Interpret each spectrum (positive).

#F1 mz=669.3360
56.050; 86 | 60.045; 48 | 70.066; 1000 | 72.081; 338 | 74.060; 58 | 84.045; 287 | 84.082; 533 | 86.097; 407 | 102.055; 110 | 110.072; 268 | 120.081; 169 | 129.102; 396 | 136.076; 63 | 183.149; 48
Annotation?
Low-mass fragments fit 120.081 C8H10N+, 110.072 C5H8N3+, 102.055 C4H8NO2+, 86.097 C5H12N+, 84.082 C5H10N+, 84.045 C4H6NO+, 74.060 C3H8NO+, 72.081 C4H10N+, 70.066 C4H8N+. Formula: undetermined. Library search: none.

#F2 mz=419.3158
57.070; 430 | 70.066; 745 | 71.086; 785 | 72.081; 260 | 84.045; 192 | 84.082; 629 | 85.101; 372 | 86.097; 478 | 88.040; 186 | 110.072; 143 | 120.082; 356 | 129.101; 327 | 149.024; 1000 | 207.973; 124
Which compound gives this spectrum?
Low-mass fragments fit 120.082 C8H10N+, 110.072 C5H8N3+, 88.040 C3H6NO2+, 86.097 C5H12N+, 85.101 C6H13+, 84.045 C4H6NO+, 72.081 C4H10N+, 71.086 C5H11+, 70.066 C4H8N+, 57.070 C4H9+. Formula: undetermined. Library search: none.

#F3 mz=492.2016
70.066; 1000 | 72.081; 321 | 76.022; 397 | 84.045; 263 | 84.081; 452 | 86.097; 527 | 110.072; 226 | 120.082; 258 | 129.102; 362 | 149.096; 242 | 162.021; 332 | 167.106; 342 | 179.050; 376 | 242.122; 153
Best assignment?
Low-mass fragments fit 120.082 C8H10N+, 110.072 C5H8N3+, 86.097 C5H12N+, 84.081 C5H10N+, 84.045 C4H6NO+, 72.081 C4H10N+, 70.066 C4H8N+. Formula: undetermined. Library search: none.

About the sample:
Organism listed for the study: Rattus norvegicus
Acquired on: Thermo Q Exactive HF-X Orbitrap
Method: positive ion mode, reversed phase HSS T3
Run details: material: Rat H9C2 cell line; chromatography: Reversed phase; ACQUITY UPLC HSS T3 (100 x 2.1mm,1.8um)
Project: The metabolic effects of succinylation and desuccinylation of HADHB at lysine 292
